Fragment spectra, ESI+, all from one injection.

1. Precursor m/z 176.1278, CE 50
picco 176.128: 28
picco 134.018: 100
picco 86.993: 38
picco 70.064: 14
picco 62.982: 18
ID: The ion is C8H18NO3+. A better scan would help confirm this. Some main peaks are unassigned, so the spectrum may be mixed. The spectrum may be mixed. Retention time: 8.9 min.

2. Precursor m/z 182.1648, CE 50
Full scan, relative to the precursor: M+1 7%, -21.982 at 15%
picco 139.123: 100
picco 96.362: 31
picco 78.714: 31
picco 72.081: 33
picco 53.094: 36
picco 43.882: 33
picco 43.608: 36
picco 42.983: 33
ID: C10H20N3+; most likely C10H19N3 as [M+H]+. No structure assigned. Some main peaks are unassigned, so the spectrum may be mixed. Retention time: 8.9 min.

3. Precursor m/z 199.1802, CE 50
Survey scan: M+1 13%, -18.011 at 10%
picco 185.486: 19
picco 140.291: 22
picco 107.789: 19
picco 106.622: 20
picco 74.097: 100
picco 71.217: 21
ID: The ion is C11H23N2O+. A better scan would help confirm this. Some main peaks are unassigned, so the spectrum may be mixed. Retention time: 8.8 min.

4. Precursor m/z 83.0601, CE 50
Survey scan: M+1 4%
picco 83.060: 32 precursor
picco 75.553: 3
picco 42.034: 100 C2H4N+ (loss of C2H3N)
picco 40.663: 3
ID: The ion is C4H7N2+. A better scan would help confirm this. Estimated probability 0.98. Retention time: 8.9 min.

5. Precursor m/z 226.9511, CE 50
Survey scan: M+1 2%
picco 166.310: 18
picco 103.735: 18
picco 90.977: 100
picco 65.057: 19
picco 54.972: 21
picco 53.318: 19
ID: Likely inorganic or metal-containing ion. A better scan would help confirm this. Estimated probability 0.78. Retention time: 8.9 min.

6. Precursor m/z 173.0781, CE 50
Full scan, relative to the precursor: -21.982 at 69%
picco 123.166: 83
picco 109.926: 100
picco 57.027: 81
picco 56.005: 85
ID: The ion is C6H14NaO4+. Another ion of the same compound would help confirm this. Some main peaks are unassigned, so the spectrum may be mixed. Retention time: 8.9 min.

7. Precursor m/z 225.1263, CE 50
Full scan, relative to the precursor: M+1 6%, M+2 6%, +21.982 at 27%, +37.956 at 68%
picco 225.125: 60 precursor
picco 178.051: 53
picco 168.069: 100 C5H14NO3S+ (loss of C3H7N)
picco 160.827: 53
picco 74.019: 63
picco 58.065: 93 C3H8N+
ID: The ion is C8H21N2O3S+. A better scan would help confirm this. Estimated probability 0.91. Retention time: 8.8 min.

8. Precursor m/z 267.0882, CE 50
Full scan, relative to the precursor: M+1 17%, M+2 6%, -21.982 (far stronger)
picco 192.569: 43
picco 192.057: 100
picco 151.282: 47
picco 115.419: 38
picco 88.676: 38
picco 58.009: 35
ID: The ion is C9H16N4NaO2S+. Another ion of the same compound would help confirm this. Some main peaks are unassigned, so the spectrum may be mixed. Retention time: 8.8 min.

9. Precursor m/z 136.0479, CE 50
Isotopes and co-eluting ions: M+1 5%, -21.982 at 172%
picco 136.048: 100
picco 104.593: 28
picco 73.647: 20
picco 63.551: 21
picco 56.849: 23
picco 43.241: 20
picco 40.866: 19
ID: The ion is C4H7N3NaO+. Another ion of the same compound would help confirm this. Retention time: 8.9 min.

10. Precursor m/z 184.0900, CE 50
picco 184.090: 98 precursor
picco 169.067: 48 C7H11N3S+•
picco 138.024: 18 C6H6N2S+•
picco 137.017: 12
picco 113.107: 100 C6H13N2+ (loss of C2HNS)
picco 96.081: 11 C6H10N+ (loss of C2H4N2S)
picco 72.081: 44 C4H10N+
picco 59.073: 25
picco 58.065: 17 C3H8N+
picco 44.049: 10 C2H6N+
ID: Best ion formula, uncertain: C8H14N3S+. The call may need more than this one scan. Estimated probability 0.82. The spectrum may be mixed. Retention time: 8.8 min.

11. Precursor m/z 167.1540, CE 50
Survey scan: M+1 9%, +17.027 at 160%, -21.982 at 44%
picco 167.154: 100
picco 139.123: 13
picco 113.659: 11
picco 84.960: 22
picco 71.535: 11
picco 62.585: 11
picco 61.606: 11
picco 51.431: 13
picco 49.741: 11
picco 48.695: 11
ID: The ion is C10H19N2+. A better scan would help confirm this. Retention time: 8.8 min.

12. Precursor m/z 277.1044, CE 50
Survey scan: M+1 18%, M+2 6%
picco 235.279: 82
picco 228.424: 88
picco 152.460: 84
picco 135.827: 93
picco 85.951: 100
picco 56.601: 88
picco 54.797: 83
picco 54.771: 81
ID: The ion is C10H22KO6+. Another ion of the same compound would help confirm this. Some main peaks are unassigned, so the spectrum may be mixed. Retention time: 8.8 min.

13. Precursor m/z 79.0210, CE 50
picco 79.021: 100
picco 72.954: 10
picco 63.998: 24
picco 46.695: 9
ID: The ion is C2H7OS+. A better scan would help confirm this. Estimated probability 0.98. Retention time: 8.8 min.
Candidates for C2H6OS [M+H]+, with the chance of each: Dimethyl sulfoxide, C[S+](C)[O-] 0.18; 2-Mercaptoethanol, OCCS 0.03; other 0.79

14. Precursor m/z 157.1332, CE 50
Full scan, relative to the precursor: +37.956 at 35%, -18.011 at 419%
picco 113.108: 88 C6H13N2+ (loss of C2H4O)
picco 70.065: 82 C4H8N+ (loss of C4H9NO)
picco 63.558: 100
picco 43.342: 64
ID: C8H17N2O+; most likely C8H16N2O as [M+H]+. No structure assigned. Estimated probability 0.88. Retention time: 8.9 min.

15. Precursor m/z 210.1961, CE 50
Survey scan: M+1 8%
picco 139.122: 100 C8H15N2+ (loss of C4H9N)
picco 48.859: 81
ID: Best ion formula, uncertain: C12H24N3+. A better scan would help confirm this. Estimated probability 0.77. Retention time: 8.8 min.

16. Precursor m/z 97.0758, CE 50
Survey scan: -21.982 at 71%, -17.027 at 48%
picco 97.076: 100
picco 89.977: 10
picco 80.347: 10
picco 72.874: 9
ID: The ion is C5H9N2+. A better scan would help confirm this. Retention time: 8.8 min.

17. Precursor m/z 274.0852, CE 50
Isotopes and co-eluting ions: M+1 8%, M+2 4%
picco 228.080: 100 C9H14N3O2S+ (loss of CH2O2)
picco 125.017: 36 C5H5N2S+
picco 67.042: 32
picco 60.081: 46 C3H10N+
picco 58.065: 28 C3H8N+
ID: Best ion formula, uncertain: C10H16N3O4S+. Estimated probability 0.74. Retention time: 8.8 min.

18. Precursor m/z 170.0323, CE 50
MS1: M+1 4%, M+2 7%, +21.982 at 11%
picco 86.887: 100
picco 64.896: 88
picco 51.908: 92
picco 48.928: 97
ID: The ion is C4H9KN3O2+. Another ion of the same compound would help confirm this. Some main peaks are unassigned, so the spectrum may be mixed. Retention time: 8.9 min.

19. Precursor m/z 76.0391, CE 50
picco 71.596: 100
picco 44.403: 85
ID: Best ion formula, uncertain: C2H6NO2+. A better scan would help confirm this. Some main peaks are unassigned, so the spectrum may be mixed. Retention time: 8.9 min.

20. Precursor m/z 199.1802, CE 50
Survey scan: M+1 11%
picco 103.583: 21
picco 91.914: 20
picco 74.097: 100 C4H12N+
picco 72.992: 18
ID: C11H23N2O+; most likely C11H22N2O as [M+H]+. No structure assigned. Estimated probability 0.74. Retention time: 8.9 min.
Candidates for C11H22N2O [M+H]+, with the chance of each: 1-butyl-3-cyclohexylurea, CCCCNC(=O)NC1CCCCC1 0.14; other 0.86

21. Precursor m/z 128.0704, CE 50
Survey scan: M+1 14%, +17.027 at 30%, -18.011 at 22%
picco 128.070: 100 precursor
picco 94.204: 20
picco 82.065: 82 C5H8N+ (loss of CH2O2)
picco 73.394: 19
picco 52.447: 17
picco 41.242: 21
ID: The ion is C6H10NO2+. A better scan would help confirm this. Estimated probability 0.98. Retention time: 8.8 min.
Candidates, with the chance of each: O=C(O)C1=NCCCC1 as [M+H]+ 0.28; Isoguvacine, O=C(O)C1=CCNCC1 as [M+H]+ 0.06; O=C(O)C1CCC(O)CN1 as [M+H-H2O]+ 0.04; 4-Methylene-proline, C=C1CNC(C(=O)O)C1 as [M+H]+ 0.04; other 0.58

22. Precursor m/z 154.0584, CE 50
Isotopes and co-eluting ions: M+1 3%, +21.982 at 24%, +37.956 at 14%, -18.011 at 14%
picco 136.048: 100 C4H7N3NaO+ (loss of H2O)
picco 112.497: 8
picco 101.909: 8
picco 66.423: 11
picco 63.545: 7
picco 53.120: 8
picco 48.677: 8
ID: The ion is C4H9N3NaO2+. A better scan would help confirm this. Estimated probability 0.98. Retention time: 8.9 min.
Candidates for C4H9N3O2 [M+Na]+, with the chance of each: Creatine, CN(CC(=O)O)C(=N)N 0.14; 3-Guanidinopropionic acid, NC(N)=NCCC(=O)O 0.04; other 0.82

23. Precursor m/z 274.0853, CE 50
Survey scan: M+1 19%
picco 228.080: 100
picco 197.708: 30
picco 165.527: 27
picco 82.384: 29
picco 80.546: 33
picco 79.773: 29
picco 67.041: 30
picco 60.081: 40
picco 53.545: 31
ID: Best ion formula, uncertain: C10H16N3O4S+. A better scan would help confirm this. Some main peaks are unassigned, so the spectrum may be mixed. Retention time: 8.9 min.

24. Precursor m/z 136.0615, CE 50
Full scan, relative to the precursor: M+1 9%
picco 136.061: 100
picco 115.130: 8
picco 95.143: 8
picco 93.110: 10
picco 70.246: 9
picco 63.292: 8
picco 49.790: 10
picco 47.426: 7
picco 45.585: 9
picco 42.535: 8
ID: The ion is C5H6N5+. A better scan would help confirm this. Retention time: 8.8 min.

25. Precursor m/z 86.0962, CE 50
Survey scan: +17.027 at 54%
picco 86.096: 100 precursor
picco 68.050: 56
picco 58.065: 24 C3H8N+ (loss of C2H4)
picco 44.049: 53 C2H6N+ (loss of C3H6)
ID: C5H12N+; most likely C5H11N as [M+H]+. No structure assigned. Estimated probability 0.84. Retention time: 8.8 min.
Candidates for C5H11N [M+H]+, with the chance of each: 1-propan-2-ylaziridine, CC(C)N1CC1 0.08; 2-ethyl-3-methylaziridine, CCC1NC1C 0.05; N-ethylcyclopropanamine, CCNC1CC1 0.04; other 0.83

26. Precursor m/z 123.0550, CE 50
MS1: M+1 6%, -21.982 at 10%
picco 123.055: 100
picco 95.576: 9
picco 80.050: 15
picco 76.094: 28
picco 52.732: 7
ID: The ion is C6H7N2O+. A better scan would help confirm this. Retention time: 8.8 min.

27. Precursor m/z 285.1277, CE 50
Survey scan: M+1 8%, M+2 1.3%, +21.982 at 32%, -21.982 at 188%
picco 154.059: 34 C4H9N3NaO2+
picco 136.048: 100 C4H7N3NaO+
picco 112.600: 8
picco 61.177: 8
picco 57.222: 8
picco 55.058: 8
picco 52.516: 8
ID: [2M+Na]+ of C4H9N3O2; best candidate, uncertain: Creatine, CN(CC(=O)O)C(=N)N. Class: Carboxylic acids and derivatives. Another ion of the same compound would help confirm this. Estimated probability 0.69. Retention time: 8.9 min.

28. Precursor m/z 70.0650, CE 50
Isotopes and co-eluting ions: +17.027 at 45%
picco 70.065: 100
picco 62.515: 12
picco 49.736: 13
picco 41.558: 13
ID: The ion is C4H8N+. May be an in-source fragment. Retention time: 8.8 min.

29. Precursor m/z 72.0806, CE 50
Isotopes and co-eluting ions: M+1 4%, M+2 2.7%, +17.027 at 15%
picco 72.081: 100 precursor
picco 65.240: 5
picco 61.496: 5
picco 57.194: 5
picco 55.054: 31 C4H7+ (loss of NH3)
picco 53.290: 5
picco 44.050: 13 C2H6N+ (loss of C2H4)
ID: C4H10N+; most likely C4H9N as [M+H]+. No structure assigned. Estimated probability 0.88. Retention time: 8.9 min.
Candidates, with the chance of each: Pyrrolidine, C1CCNC1 as [M+H]+ 0.22; 1-aminobutan-2-ol, CCC(O)CN as [M+H-H2O]+ 0.03; other 0.75

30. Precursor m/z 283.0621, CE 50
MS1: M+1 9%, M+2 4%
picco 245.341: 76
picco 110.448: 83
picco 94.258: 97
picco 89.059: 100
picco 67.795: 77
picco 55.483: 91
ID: The ion is C9H16KN4O2S+. Another ion of the same compound would help confirm this. Some main peaks are unassigned, so the spectrum may be mixed. Retention time: 8.8 min.

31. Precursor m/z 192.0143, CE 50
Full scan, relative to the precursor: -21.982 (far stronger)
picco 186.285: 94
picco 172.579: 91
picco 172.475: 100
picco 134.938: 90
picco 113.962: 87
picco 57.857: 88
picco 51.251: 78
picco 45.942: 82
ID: Best ion formula, uncertain: C4H8KN3NaO2+. Another ion of the same compound would help confirm this. Some main peaks are unassigned, so the spectrum may be mixed. Retention time: 8.9 min.

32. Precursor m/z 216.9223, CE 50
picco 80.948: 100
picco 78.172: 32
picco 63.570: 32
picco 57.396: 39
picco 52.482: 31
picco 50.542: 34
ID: Reads as salt cluster ion (C2H2O4ClNa4+). A better scan would help confirm this. Estimated probability 0.95. The spectrum may be mixed. Retention time: 8.8 min.

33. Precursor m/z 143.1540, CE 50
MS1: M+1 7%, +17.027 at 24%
picco 100.112: 100 C6H14N+ (loss of C2H5N)
picco 72.081: 37 C4H10N+ (loss of C4H9N)
picco 56.847: 8
picco 49.868: 9
picco 48.433: 9
ID: The ion is C8H19N2+. Estimated probability 1.00. Retention time: 8.9 min.

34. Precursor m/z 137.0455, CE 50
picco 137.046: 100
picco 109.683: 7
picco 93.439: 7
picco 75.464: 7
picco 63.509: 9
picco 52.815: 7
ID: Best ion formula, uncertain: C5H5N4O+. A better scan would help confirm this. Retention time: 8.9 min.

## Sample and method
Acquired on: Thermo Orbitrap Exploris 240
This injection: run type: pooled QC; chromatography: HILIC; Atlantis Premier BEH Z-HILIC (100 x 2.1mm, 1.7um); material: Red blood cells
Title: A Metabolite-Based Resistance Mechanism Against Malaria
